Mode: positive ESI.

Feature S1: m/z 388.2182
56.050 43 [C3H6N+] | 70.065 19 | 72.081 21 | 83.060 368 [C4H7N2+] | 84.044 999 [C4H6NO+] | 84.081 14 | 86.096 357 [C5H12N+] | 87.055 16 | 101.071 122 [C4H9N2O+] | 115.086 15 | 128.082 268 [C5H10N3O+] | 129.066 369 [C5H9N2O2+] | 132.102 187 [C6H14NO2+] | 141.066 20 | 146.092 49 [C5H12N3O2+] | 167.081 23 | 169.061 19 | 186.087 36 | 195.076 51 [C9H11N2O3+] | 197.128 99 [C10H17N2O2+] | 203.138 13 | 211.119 100 [C9H15N4O2+] | 212.103 85 [C9H14N3O3+] | 223.071 29 | 239.113 97 [C10H15N4O3+] | 240.097 430 [C10H14N3O4+] | 242.149 49 [C11H20N3O3+] | 243.133 76 [C11H19N2O4+] | 257.124 104 [C10H17N4O4+] | 308.159 31 | 325.187 17 | 353.181 52 [C16H25N4O5+ (H2O + NH3 lost)] | 354.165 74 | 370.208 408 [C16H28N5O5+ (H2O lost)] | 371.192 73 [C16H27N4O6+ (NH3 lost)] | 388.219 37 [C16H30N5O6+ (precursor)]
Annotation: Tentatively Gln-Gln-Ile, CCC(C)C(NC(=O)C(CCC(N)=O)NC(=O)C(N)CCC(N)=O)C(=O)O or a related isomer (C16H29N5O6, [M+H]+). Observed at 1.3 min.
Candidates for C16H29N5O6 [M+H]+, with the chance of each: Gln-Gln-Leu, CC(C)CC(NC(=O)C(CCC(N)=O)NC(=O)C(N)CCC(N)=O)C(=O)O: 0.28; Gln-Gln-Ile, CCC(C)C(NC(=O)C(CCC(N)=O)NC(=O)C(N)CCC(N)=O)C(=O)O: 0.15; something else: 0.57

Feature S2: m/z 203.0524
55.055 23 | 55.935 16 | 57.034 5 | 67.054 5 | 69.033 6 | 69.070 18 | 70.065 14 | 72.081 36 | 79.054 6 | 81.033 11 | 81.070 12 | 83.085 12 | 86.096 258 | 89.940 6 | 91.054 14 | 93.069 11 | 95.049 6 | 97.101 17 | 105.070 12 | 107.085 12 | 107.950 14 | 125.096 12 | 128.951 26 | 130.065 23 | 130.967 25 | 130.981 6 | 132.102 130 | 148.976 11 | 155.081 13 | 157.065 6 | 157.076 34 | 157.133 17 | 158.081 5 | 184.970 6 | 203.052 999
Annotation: Low-mass fragments fit 157.076 C10H9N2+, 130.065 C9H8N+, 91.054 C7H7+. Observed at 1.3 min.

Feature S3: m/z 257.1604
55.055 101 [C4H7+] | 55.935 23 | 57.070 124 [C4H9+] | 67.054 98 [C5H7+] | 69.070 83 [C5H9+] | 70.065 999 [C4H8N+] | 71.085 62 [C5H11+] | 72.081 22 | 79.054 23 | 81.033 25 | 81.070 84 [C6H9+] | 83.060 61 [C4H7N2+] | 83.085 47 [C6H11+] | 84.044 151 [C4H6NO+] | 84.081 69 [C5H10N+] | 84.960 56 | 86.096 171 [C5H12N+] | 89.060 47 | 91.054 23 | 93.070 20 | 95.085 108 [C7H11+] | 98.060 25 | 101.071 20 | 109.101 53 [C8H13+] | 110.071 44 [C5H8N3+] | 115.086 22 | 116.071 23 | 129.066 24 | 166.074 20 | 175.118 21 | 183.100 49 | 197.130 20 | 200.918 60 | 211.143 24 | 229.105 51 | 257.159 127 [C11H21N4O3+ (precursor)]
Annotation: Best ion formula, uncertain: C11H21N4O3+. The call may need more than this one scan. Observed at 1.2 min.

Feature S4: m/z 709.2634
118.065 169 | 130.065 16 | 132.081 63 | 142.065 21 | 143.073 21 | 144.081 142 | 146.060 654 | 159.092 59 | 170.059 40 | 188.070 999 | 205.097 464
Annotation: Low-mass fragments fit 159.092 C10H11N2+, 144.081 C10H10N+, 132.081 C9H10N+, 118.065 C8H8N+. Formula candidates: C29H45N2O18+ (100% of fragment height). Observed at 1.3 min.

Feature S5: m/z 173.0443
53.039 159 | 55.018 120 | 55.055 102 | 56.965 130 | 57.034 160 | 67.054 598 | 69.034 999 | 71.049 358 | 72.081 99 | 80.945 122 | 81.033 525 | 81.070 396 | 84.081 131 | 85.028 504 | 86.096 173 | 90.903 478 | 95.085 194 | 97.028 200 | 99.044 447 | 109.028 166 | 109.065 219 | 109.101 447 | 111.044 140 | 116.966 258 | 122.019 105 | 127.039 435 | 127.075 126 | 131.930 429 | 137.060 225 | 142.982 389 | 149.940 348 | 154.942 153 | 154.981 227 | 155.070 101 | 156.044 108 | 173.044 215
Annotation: Neutral losses: CH2O2 to 127.039, CH2O2 + H2O to 109.028, C2H2O3 to 99.044. Low-mass fragments fit 127.039 C6H7O3+, 111.044 C6H7O2+, 109.028 C6H5O2+, 99.044 C5H7O2+, 97.028 C5H5O2+, 85.028 C4H5O2+, 81.033 C5H5O+, 71.049 C4H7O+, 69.034 C4H5O+, 67.054 C5H7+, 57.034 C3H5O+, 55.055 C4H7+, 55.018 C3H3O+, 53.039 C4H5+. Observed at 1.0 min.

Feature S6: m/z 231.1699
55.054 64 [C4H7+] | 69.070 51 [C5H9+] | 70.065 17 | 72.081 651 [C4H10N+] | 84.081 12 | 86.096 999 [C5H12N+] | 118.086 23 | 120.081 15 | 128.951 13 | 132.102 35 | 185.165 30 | 231.170 113 [C11H23N2O3+ (precursor)]
Annotation: Tentatively ValylIsoleucine, CCC(C)C(NC(=O)C(N)C(C)C)C(=O)O or a related isomer (C11H22N2O3, [M+H]+). Observed at 1.4 min.

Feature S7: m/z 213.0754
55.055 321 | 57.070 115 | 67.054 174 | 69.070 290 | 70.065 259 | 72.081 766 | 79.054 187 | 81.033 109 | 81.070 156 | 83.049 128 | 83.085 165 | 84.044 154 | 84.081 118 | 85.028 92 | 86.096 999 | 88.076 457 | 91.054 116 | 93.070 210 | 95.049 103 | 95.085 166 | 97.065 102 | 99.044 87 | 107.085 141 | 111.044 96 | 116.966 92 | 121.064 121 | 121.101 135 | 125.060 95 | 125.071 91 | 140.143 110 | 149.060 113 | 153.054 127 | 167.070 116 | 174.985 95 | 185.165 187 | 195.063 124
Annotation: Neutral losses: CH2O2 to 167.070, C2H4O2 to 153.054, CH2O2 + H2O to 149.060, C5H8O4 to 81.033. Low-mass fragments fit 153.054 C8H9O3+, 125.060 C7H9O2+, 121.064 C8H9O+, 111.044 C6H7O2+, 107.085 C8H11+, 99.044 C5H7O2+, 97.065 C6H9O+, 95.085 C7H11+, 95.049 C6H7O+, 93.070 C7H9+, 91.054 C7H7+, 85.028 C4H5O2+, 84.044 C4H6NO+, 83.085 C6H11+, 83.049 C5H7O+, 81.070 C6H9+, 81.033 C5H5O+, 79.054 C6H7+, 70.065 C4H8N+, 69.070 C5H9+, 67.054 C5H7+, 57.070 C4H9+, 55.055 C4H7+. Observed at 1.6 min.

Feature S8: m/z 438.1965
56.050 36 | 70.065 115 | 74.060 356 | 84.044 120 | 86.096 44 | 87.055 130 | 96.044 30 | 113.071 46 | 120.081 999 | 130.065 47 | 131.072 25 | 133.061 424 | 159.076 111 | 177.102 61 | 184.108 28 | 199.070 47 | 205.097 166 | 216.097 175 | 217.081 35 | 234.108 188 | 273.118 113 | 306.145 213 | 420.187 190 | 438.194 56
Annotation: Neutral losses: H2O to 420.187. Low-mass fragments fit 159.076 C6H11N2O3+, 120.081 C8H10N+, 87.055 C3H7N2O+, 84.044 C4H6NO+, 74.060 C3H8NO+, 70.065 C4H8N+. Formula candidates: C19H28N5O7+ (96% of fragment height). Observed at 1.5 min.

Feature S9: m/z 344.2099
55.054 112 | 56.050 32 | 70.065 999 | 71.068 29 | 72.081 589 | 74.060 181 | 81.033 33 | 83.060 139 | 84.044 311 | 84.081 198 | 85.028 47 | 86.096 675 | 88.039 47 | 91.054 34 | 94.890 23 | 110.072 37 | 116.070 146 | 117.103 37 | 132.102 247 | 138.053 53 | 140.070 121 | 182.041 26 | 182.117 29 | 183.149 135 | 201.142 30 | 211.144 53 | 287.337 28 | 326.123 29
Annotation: Low-mass fragments fit 140.070 C7H10NO2+, 132.102 C6H14NO2+, 116.070 C5H10NO2+, 86.096 C5H12N+, 84.081 C5H10N+, 84.044 C4H6NO+, 83.060 C4H7N2+, 74.060 C3H8NO+, 72.081 C4H10N+, 70.065 C4H8N+, 55.054 C4H7+. Observed at 0.9 min.

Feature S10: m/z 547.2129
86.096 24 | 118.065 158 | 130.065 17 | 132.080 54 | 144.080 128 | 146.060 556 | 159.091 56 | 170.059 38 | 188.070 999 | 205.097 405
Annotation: Low-mass fragments fit 159.091 C10H11N2+, 144.080 C10H10N+, 132.080 C9H10N+, 118.065 C8H8N+. Formula candidates: C23H35N2O13+ (100% of fragment height). Observed at 1.3 min.

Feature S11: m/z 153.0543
55.018 99 [C3H3O+ (C5H6O2 lost)] | 55.054 156 [C4H7+ (C4H2O3 lost)] | 57.034 173 [C3H5O+ (C5H4O2 lost)] | 65.039 128 [C5H5+ (C3H4O3 lost)] | 67.054 170 [C5H7+ (C3H2O3 lost)] | 69.033 285 [C4H5O+ (C4H4O2 lost)] | 69.070 174 [C5H9+ (C3O3 lost)] | 78.997 213 | 79.054 603 [C6H7+ (C2H2O3 lost)] | 81.033 159 [C5H5O+ (C3H4O2 lost)] | 81.070 144 [C6H9+ (C2O3 lost)] | 83.049 378 [C5H7O+ (C3H2O2 lost)] | 85.028 177 [C4H5O2+ (C4H4O lost)] | 91.054 110 [C7H7+ (CH2O3 lost)] | 93.070 273 | 95.049 151 [C6H7O+ (C2H2O2 lost)] | 97.007 413 | 97.028 127 [C5H5O2+ (C3H4O lost)] | 97.065 236 [C6H9O+ (C2O2 lost)] | 106.992 224 | 107.049 660 [C7H7O+ (CH2O2 lost)] | 107.085 236 | 109.065 136 [C7H9O+ (CO2 lost)] | 110.035 999 | 111.044 378 [C6H7O2+ (C2H2O lost)] | 111.080 116 | 125.002 179 | 125.060 422 [C7H9O2+ (CO lost)] | 125.071 136 | 125.096 119 | 128.045 182 | 129.985 178 | 135.044 218 [C8H7O2+ (H2O lost)] | 135.080 132 | 135.091 89 | 153.054 713 [C8H9O3+ (precursor)]
Annotation: Ion formula C8H9O3+; adduct and structure open. Observed at 1.1 min.

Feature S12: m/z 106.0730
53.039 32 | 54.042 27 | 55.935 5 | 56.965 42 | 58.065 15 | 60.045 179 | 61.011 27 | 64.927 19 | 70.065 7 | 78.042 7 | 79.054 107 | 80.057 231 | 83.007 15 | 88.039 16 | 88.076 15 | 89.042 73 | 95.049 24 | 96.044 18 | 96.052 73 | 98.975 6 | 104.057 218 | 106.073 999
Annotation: Ion formula C8H9+; adduct and structure open. What was isolated is the M+1 isotope of that ion. Observed at 1.0 min.

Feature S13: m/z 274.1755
69.070 13 | 70.065 10 | 72.081 35 | 86.096 999 [C5H12N+] | 90.055 20 | 115.086 224 [C5H11N2O+] | 129.102 27 | 132.102 146 [C6H14NO2+] | 143.081 181 [C6H11N2O2+] | 157.133 234 [C8H17N2O+] | 161.092 134 [C6H13N2O3+] | 185.128 270 [C9H17N2O2+ (C3H7NO2 lost)] | 203.139 51 [C9H19N2O3+ (C3H5NO lost)] | 274.175 31 [C12H24N3O4+ (precursor)]
Annotation: Likely formula C12H23N3O4 ([M+H]+, ion C12H24N3O4+). Observed at 1.4 min.
Candidates for C12H23N3O4 [M+H]+, with the chance of each: Ile-Ala-Ala, CCC(C)C(N)C(=O)NC(C)C(=O)NC(C)C(=O)O: 0.13; Leu-Ala-Ala, CC(C)CC(N)C(=O)NC(C)C(=O)NC(C)C(=O)O: 0.07; Ala-Ile-Ala, CCC(C)C(NC(=O)C(C)N)C(=O)NC(C)C(=O)O: 0.05; Ala-Leu-Ala, CC(C)CC(NC(=O)C(C)N)C(=O)NC(C)C(=O)O: 0.03; something else: 0.72

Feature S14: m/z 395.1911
55.054 22 | 67.054 19 | 69.070 20 | 70.065 56 [C4H8N+] | 72.081 121 [C4H10N+] | 74.060 78 [C3H8NO+] | 82.065 18 | 84.044 67 [C4H6NO+] | 84.081 59 [C5H10N+] | 86.096 94 [C5H12N+] | 91.054 26 | 110.071 17 | 115.086 912 [C5H11N2O+] | 119.049 57 [C8H7O+] | 120.081 110 [C8H10N+] | 123.044 87 [C7H7O2+] | 136.076 664 [C8H10NO+] | 140.071 24 | 141.102 66 [C7H13N2O+] | 143.081 999 [C6H11N2O2+] | 147.044 59 [C9H7O2+] | 165.054 335 [C9H9O3+] | 166.087 47 [C9H12NO2+] | 169.097 257 [C8H13N2O2+] | 182.081 694 [C9H12NO3+] | 207.113 64 [C11H15N2O2+] | 214.118 575 [C9H16N3O3+] | 233.149 19 | 253.118 953 [C12H17N2O4+] | 299.161 50 | 311.160 68 [C15H23N2O5+ (C3H4N2O lost)] | 324.156 20 | 341.169 17 | 359.181 22 | 377.188 68 | 395.195 75 [C18H27N4O6+ (precursor)]
Annotation: Tentatively CC(N)C(=O)NC(C)C(=O)NC(C)C(=O)NC(Cc1ccc(O)cc1)C(=O)O or a related isomer (C18H26N4O6, [M+H]+). Observed at 1.3 min.
Candidates for C18H26N4O6 [M+H]+, with the chance of each: CC(N)C(=O)NC(C)C(=O)NC(C)C(=O)NC(Cc1ccc(O)cc1)C(=O)O: 0.68; something else: 0.32

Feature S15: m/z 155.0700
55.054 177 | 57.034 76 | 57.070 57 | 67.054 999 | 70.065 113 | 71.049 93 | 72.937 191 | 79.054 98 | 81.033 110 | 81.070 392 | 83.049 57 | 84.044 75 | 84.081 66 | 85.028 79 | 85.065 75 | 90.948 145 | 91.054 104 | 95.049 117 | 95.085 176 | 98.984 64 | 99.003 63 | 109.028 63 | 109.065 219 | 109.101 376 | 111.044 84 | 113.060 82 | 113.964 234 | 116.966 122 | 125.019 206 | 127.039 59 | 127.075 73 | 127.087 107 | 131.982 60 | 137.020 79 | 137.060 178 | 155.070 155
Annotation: Neutral losses: H2O to 137.060, CH2O2 to 109.065, C2H4O2 to 95.049, C2H2O3 to 81.070. Low-mass fragments fit 137.060 C8H9O2+, 127.075 C7H11O2+, 127.039 C6H7O3+, 113.060 C6H9O2+, 111.044 C6H7O2+, 109.065 C7H9O+, 109.028 C6H5O2+, 95.085 C7H11+, 95.049 C6H7O+, 91.054 C7H7+, 85.065 C5H9O+, 85.028 C4H5O2+, 84.044 C4H6NO+, 83.049 C5H7O+, 81.070 C6H9+, 81.033 C5H5O+, 79.054 C6H7+, 71.049 C4H7O+, 67.054 C5H7+, 57.070 C4H9+, 57.034 C3H5O+, 55.054 C4H7+. Observed at 1.5 min.

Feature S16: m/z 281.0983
55.054 115 [C4H7+] | 56.050 774 [C3H6N+] | 57.070 51 [C4H9+] | 61.011 353 [C2H5S+] | 67.054 94 [C5H7+] | 69.070 171 [C5H9+] | 72.081 116 [C4H10N+] | 74.060 57 [C3H8NO+] | 81.070 121 [C6H9+] | 83.085 95 [C6H11+] | 84.044 56 [C4H6NO+] | 88.039 100 [C3H6NO2+] | 91.054 145 [C7H7+] | 95.085 118 [C7H11+] | 97.101 86 [C7H13+] | 104.053 999 [C4H10NS+] | 105.070 56 [C8H9+] | 109.101 63 [C8H13+] | 111.117 51 [C8H15+] | 120.081 441 [C8H10N+] | 132.958 144 | 133.032 63 [C5H9O2S+] | 136.076 210 [C8H10NO+] | 144.958 60 | 150.058 207 [C5H12NO2S+] | 166.086 129 [C9H12NO2+] | 174.969 171 | 175.086 60 | 186.968 77 | 200.071 65 | 233.094 72 [C9H17N2O3S+ (CH4S lost)] | 234.988 54 | 235.108 87 | 245.226 69 | 263.236 87 | 281.097 145 [C10H21N2O3S2+ (precursor)]
Annotation: Likely H-met-met-oh, CSCCC(N)C(=O)NC(CCSC)C(=O)O or a close isomer (C10H20N2O3S2, [M+H]+). Observed at 1.3 min.
Candidates for C10H20N2O3S2 [M+H]+, with the chance of each: H-met-met-oh, CSCCC(N)C(=O)NC(CCSC)C(=O)O: 0.76; something else: 0.24

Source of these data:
Sample origin: Mus musculus
Mass spectrometer: Q Exactive
Run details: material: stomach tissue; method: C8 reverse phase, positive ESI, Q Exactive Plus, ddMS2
Data set: Mice GIMap Stomach Positive
Accession: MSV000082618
